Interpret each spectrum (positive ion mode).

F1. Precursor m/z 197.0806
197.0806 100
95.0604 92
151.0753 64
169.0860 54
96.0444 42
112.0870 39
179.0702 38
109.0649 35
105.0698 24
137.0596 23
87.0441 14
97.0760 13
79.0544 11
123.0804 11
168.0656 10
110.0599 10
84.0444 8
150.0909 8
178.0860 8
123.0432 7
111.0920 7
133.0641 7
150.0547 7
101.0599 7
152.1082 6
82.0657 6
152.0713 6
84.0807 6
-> The ion is C10H13O4+. Confidence 0.99. Eluted at 0.6 min.
Assigned peaks: 79.0544 C6H7+ (C4H6O4 lost); 87.0441 C4H7O2+ (C6H6O2 lost); 101.0599 C5H9O2+ (C5H4O2 lost); 105.0698 C8H9+ (C2H4O4 lost); 109.0649 C7H9O+ (C3H4O3 lost); 123.0432 C7H7O2+ (C3H6O2 lost); 123.0804 C8H11O+ (C2H2O3 lost); 133.0641 C9H9O+ (CH2O2 + H2O lost); 137.0596 C8H9O2+ (C2H4O2 lost); 151.0753 C9H11O2+ (CH2O2 lost); 169.0860 C9H13O3+ (CO lost); 179.0702 C10H11O3+ (H2O lost); 197.0806 C10H13O4+ precursor

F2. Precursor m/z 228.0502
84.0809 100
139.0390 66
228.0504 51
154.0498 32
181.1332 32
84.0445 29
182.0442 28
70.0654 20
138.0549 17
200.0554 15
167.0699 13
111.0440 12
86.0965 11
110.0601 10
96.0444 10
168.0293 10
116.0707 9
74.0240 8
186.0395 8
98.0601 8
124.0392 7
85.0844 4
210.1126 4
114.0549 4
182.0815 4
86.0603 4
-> C9H10NO6+; most likely C9H9NO6 as [M+H]+. No structure assigned. Confidence 0.71. Eluted at 0.5 min.
Assigned peaks: 74.0240 C2H4NO2+ (C7H6O4 lost); 84.0445 C4H6NO+ (C5H4O5 lost); 96.0444 C5H6NO+ (C4H4O5 lost); 98.0601 C5H8NO+ (C4H2O5 lost); 110.0601 C6H8NO+ (C3H2O5 lost); 111.0440 C6H7O2+ (C3H3NO4 lost); 114.0549 C5H8NO2+ (C4H2O4 lost); 124.0392 C6H6NO2+ (C3H4O4 lost); 138.0549 C7H8NO2+ (C2H2O4 lost); 139.0390 C7H7O3+ (C2H3NO3 lost); 154.0498 C7H8NO3+ (C2H2O3 lost); 168.0293 C7H6NO4+ (C2H4O2 lost); 182.0442 C8H8NO4+ (CH2O2 lost); 186.0395 C7H8NO5+ (C2H2O lost); 200.0554 C8H10NO5+ (CO lost); 228.0504 C9H10NO6+ precursor

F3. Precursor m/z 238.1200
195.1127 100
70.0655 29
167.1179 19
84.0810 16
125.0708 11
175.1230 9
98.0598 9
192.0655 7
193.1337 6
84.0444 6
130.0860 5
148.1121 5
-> Low-mass fragments fit 167.1179 C9H15N2O+, 130.0860 C6H12NO2+, 125.0708 C6H9N2O+, 98.0598 C5H8NO+, 84.0810 C5H10N+, 84.0444 C4H6NO+, 70.0655 C4H8N+. Often a marker: 84.0810 (lysine or pipecolate immonium), 70.0655 (proline immonium); isomers are possible. No formula scored well. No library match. Eluted at 0.5 min.

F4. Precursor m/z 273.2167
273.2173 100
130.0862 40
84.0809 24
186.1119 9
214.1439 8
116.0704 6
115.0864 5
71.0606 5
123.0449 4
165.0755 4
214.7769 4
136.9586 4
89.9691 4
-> [M+H]+ of C14H28N2O3; probably Lys-C8:0, CCCCCCCC(=O)NC(CCCCN)C(=O)O or a near isomer. Class: Carboxylic acids and derivatives. Confidence 0.77. Eluted at 0.7 min.
Possible structures for C14H28N2O3 [M+H]+ (probability): Lys-C8:0, CCCCCCCC(=O)NC(CCCCN)C(=O)O 0.31; N(6)-(Octanoyl)lysine, CCCCCCCC(=O)NCCCCC(N)C(=O)O 0.16; other 0.53
Assigned peaks: 71.0606 C3H7N2+; 84.0809 C5H10N+ (C9H19NO3 lost); 115.0864 C5H11N2O+ (C9H18O2 lost); 116.0704 C5H10NO2+ (C9H19NO lost); 123.0449 C7H7O2+ (C7H22N2O lost); 130.0862 C6H12NO2+ (C8H17NO lost); 186.1119 C9H16NO3+ (C5H13N lost); 214.1439 C11H20NO3+ (C3H9N lost); 273.2173 C14H29N2O3+ precursor

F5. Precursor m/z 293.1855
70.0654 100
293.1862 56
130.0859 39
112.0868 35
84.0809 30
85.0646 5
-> Ion formula probably C16H25N2O3+. Confidence 0.54. Eluted at 1.0 min.
Assigned peaks: 70.0654 C4H8N+; 84.0809 C5H10N+; 85.0646 C5H9O+; 130.0859 C6H12NO2+ (C10H13NO lost); 293.1862 C16H25N2O3+ precursor

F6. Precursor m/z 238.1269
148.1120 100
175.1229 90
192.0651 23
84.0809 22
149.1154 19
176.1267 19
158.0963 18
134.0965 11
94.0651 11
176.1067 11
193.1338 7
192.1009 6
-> C12H17N2O3+; most likely C12H16N2O3 as [M+H]+. No structure assigned. What was isolated is the M+1 isotope of that ion. Confidence 0.77. Eluted at 0.7 min.

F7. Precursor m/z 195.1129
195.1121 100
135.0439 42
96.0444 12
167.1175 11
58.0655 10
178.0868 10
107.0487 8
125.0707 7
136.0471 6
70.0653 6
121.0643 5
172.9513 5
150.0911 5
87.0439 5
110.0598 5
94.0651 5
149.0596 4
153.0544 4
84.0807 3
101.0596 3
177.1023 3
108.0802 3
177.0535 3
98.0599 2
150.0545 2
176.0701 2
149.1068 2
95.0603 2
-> Ion formula probably C10H15N2O2+. Confidence 0.83. Eluted at 0.5 min.
Assigned peaks: 58.0655 C3H8N+ (C7H7NO2 lost); 70.0653 C4H8N+ (C6H7NO2 lost); 84.0807 C5H10N+ (C5H5NO2 lost); 87.0439 C4H7O2+ (C6H8N2 lost); 94.0651 C6H8N+ (C4H7NO2 lost); 95.0603 C5H7N2+ (C5H8O2 lost); 96.0444 C5H6NO+ (C5H9NO lost); 98.0599 C5H8NO+ (C5H7NO lost); 101.0596 C5H9O2+ (C5H6N2 lost); 107.0487 C7H7O+ (C3H8N2O lost); 108.0802 C7H10N+ (C3H5NO2 lost); 110.0598 C6H8NO+ (C4H7NO lost); 121.0643 C8H9O+ (C2H6N2O lost); 125.0707 C6H9N2O+ (C4H6O lost); 135.0439 C8H7O2+ (C2H8N2 lost); 149.0596 C9H9O2+ (CH6N2 lost); 149.1068 C9H13N2+ (CH2O2 lost); 150.0545 C8H8NO2+ (C2H7N lost); 150.0911 C9H12NO+ (CH3NO lost); 167.1175 C9H15N2O+ (CO lost); 177.1023 C10H13N2O+ (H2O lost); 178.0868 C10H12NO2+ (NH3 lost); 195.1121 C10H15N2O2+ precursor

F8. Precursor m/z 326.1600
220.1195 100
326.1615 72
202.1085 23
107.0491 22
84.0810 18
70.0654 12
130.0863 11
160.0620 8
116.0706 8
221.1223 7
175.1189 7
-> Low-mass fragments fit 160.0620 C7H6N5+, 130.0863 C6H12NO2+, 116.0706 C5H10NO2+, 107.0491 C7H7O+, 84.0810 C5H10N+, 70.0654 C4H8N+. Often a marker: 84.0810 (lysine or pipecolate immonium); isomers are possible. No formula scored well. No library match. Eluted at 0.5 min.

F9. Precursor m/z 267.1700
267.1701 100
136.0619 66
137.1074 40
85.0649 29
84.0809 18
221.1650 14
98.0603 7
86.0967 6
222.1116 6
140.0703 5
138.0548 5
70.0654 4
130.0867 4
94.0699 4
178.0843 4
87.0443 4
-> The ion is C14H23N2O3+. Confidence 0.99. Eluted at 0.6 min.
Assigned peaks: 70.0654 C4H8N+ (C10H15NO3 lost); 84.0809 C5H10N+ (C9H13NO3 lost); 85.0649 C5H9O+ (C9H14N2O2 lost); 86.0967 C5H12N+ (C9H11NO3 lost); 87.0443 C4H7O2+ (C10H16N2O lost); 98.0603 C5H8NO+ (C9H15NO2 lost); 130.0867 C6H12NO2+ (C8H11NO lost); 137.1074 C8H13N2+ (C6H10O3 lost); 138.0548 C7H8NO2+ (C7H15NO lost); 140.0703 C7H10NO2+ (C7H13NO lost); 221.1650 C13H21N2O+ (CH2O2 lost); 222.1116 C12H16NO3+ (C2H7N lost); 267.1701 C14H23N2O3+ precursor

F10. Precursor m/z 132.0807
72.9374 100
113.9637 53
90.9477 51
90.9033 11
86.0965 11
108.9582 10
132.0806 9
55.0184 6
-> Ion formula probably C9H10N+. Much of the strong signal is not assigned to this ion. Eluted at 0.7 min.

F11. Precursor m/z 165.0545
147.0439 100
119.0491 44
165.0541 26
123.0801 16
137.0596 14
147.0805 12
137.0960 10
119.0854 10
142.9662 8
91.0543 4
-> The ion is C9H9O3+. A better scan would help confirm this. Confidence 0.98. Eluted at 1.9 min.
Assigned peaks: 91.0543 C7H7+ (C2H2O3 lost); 119.0491 C8H7O+ (CH2O2 lost); 137.0596 C8H9O2+ (CO lost); 147.0439 C9H7O2+ (H2O lost); 165.0541 C9H9O3+ precursor

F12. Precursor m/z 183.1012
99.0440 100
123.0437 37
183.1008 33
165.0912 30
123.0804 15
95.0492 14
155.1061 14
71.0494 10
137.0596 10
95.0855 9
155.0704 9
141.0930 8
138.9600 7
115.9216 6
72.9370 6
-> C10H15O3+; most likely C10H14O3 as [M+H]+. No structure assigned. A better scan would help confirm this. Confidence 0.79. Eluted at 1.8 min.
Assigned peaks: 71.0494 C4H7O+ (C6H8O2 lost); 95.0492 C6H7O+ (C4H8O2 lost); 95.0855 C7H11+ (C3H4O3 lost); 99.0440 C5H7O2+ (C5H8O lost); 123.0437 C7H7O2+ (C3H8O lost); 123.0804 C8H11O+ (C2H4O2 lost); 137.0596 C8H9O2+ (C2H6O lost); 155.0704 C8H11O3+ (C2H4 lost); 155.1061 C9H15O2+ (CO lost); 165.0912 C10H13O2+ (H2O lost); 183.1008 C10H15O3+ precursor

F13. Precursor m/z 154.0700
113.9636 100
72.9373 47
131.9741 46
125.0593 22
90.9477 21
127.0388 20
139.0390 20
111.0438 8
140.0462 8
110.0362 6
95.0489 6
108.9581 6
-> No formula scored well. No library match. Eluted at 1.9 min.

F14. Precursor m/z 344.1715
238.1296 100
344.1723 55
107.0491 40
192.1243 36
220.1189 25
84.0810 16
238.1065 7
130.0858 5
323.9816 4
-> Low-mass fragments fit 130.0858 C6H12NO2+, 107.0491 C7H7O+, 84.0810 C5H10N+. Often a marker: 84.0810 (lysine or pipecolate immonium); isomers are possible. No formula scored well. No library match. Eluted at 0.6 min.

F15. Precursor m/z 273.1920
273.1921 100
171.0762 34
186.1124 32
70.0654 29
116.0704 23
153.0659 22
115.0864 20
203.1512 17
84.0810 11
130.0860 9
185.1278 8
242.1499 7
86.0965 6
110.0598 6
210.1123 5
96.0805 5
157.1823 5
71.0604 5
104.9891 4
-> C12H25N4O3+; most likely C12H24N4O3 as [M+H]+. No structure assigned. Confidence 0.80. Eluted at 0.6 min.
Possible structures for C12H24N4O3 [M+H]+ (probability): CCCC(=O)NC(CCCNC(=NC)NC)C(=O)O 0.48; other 0.52
Assigned peaks: 70.0654 C4H8N+; 71.0604 C3H7N2+; 84.0810 C5H10N+ (C7H15N3O3 lost); 86.0965 C5H12N+ (C7H13N3O3 lost); 96.0805 C6H10N+ (C6H15N3O3 lost); 110.0598 C6H8NO+ (C6H17N3O2 lost); 115.0864 C5H11N2O+ (C7H14N2O2 lost); 116.0704 C5H10NO2+ (C7H15N3O lost); 130.0860 C6H12NO2+ (C6H13N3O lost); 171.0762 C7H11N2O3+ (C5H14N2 lost); 185.1278 C9H17N2O2+ (C3H8N2O lost); 186.1124 C9H16NO3+ (C3H9N3 lost); 242.1499 C11H20N3O3+ (CH5N lost); 273.1921 C12H25N4O3+ precursor

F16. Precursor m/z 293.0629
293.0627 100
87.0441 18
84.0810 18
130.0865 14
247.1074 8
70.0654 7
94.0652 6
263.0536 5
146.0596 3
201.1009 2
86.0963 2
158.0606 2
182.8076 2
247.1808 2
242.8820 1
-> Losses from the precursor: CH2O to 263.0536. Low-mass fragments fit 146.0596 C9H8NO+, 130.0865 C6H12NO2+, 87.0441 C4H7O2+, 86.0963 C5H12N+, 84.0810 C5H10N+, 70.0654 C4H8N+. Often a marker: 84.0810 (lysine or pipecolate immonium), 70.0654 (proline immonium); isomers are possible. No formula scored well. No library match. Eluted at 0.6 min.

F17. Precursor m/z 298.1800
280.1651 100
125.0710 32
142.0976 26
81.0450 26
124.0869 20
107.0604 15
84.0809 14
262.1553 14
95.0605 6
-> Low-mass fragments fit 124.0869 C6H10N3+, 107.0604 C6H7N2+, 95.0605 C5H7N2+, 84.0809 C5H10N+, 81.0450 C4H5N2+. No formula scored well. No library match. Eluted at 0.7 min.

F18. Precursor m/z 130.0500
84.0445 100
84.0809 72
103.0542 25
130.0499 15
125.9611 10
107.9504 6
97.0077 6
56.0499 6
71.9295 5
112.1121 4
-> [M+H]+ of C5H7NO3; best candidate, uncertain: Pyroglutamic acid, O=C1CCC(C(=O)O)N1. Class: Carboxylic acids and derivatives. Confidence 0.70. Eluted at 0.5 min.
Possible structures (probability): Pyroglutamic acid, O=C1CCC(C(=O)O)N1 as [M+H]+ 0.70; glutamic acid, NC(CCC(=O)O)C(=O)O as [M+H-H2O]+ 0.09; other 0.21
Assigned peaks: 56.0499 C3H6N+ (C2H2O3 lost); 84.0445 C4H6NO+ (CH2O2 lost); 130.0499 C5H8NO3+ precursor

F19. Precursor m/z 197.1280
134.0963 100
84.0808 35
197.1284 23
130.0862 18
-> Likely alpha-Amino-1H-pyrrole-1-hexanoic acid, NC(CCCCn1cccc1)C(=O)O (C10H16N2O2, [M+H]+). Class: Carboxylic acids and derivatives. Confidence 0.72. Eluted at 1.4 min.
Possible structures for C10H16N2O2 [M+H]+ (probability): alpha-Amino-1H-pyrrole-1-hexanoic acid, NC(CCCCn1cccc1)C(=O)O 0.72; other 0.28
Assigned peaks: 84.0808 C5H10N+ (C5H7NO2 lost); 130.0862 C6H12NO2+ (C4H5N lost); 134.0963 C9H12N+ (CH5NO2 lost); 197.1284 C10H17N2O2+ precursor

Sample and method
Species: Homo sapiens
Acquired on: Q Exactive
Study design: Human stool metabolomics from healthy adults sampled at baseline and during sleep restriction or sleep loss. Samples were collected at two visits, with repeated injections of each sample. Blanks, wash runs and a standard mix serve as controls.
Extract: ethanol-water (9:1)
Method: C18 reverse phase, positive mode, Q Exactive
Time: visit 2
Material: stool
Treatment: baseline (normal sleep)
Title: ONR Primary - Stool
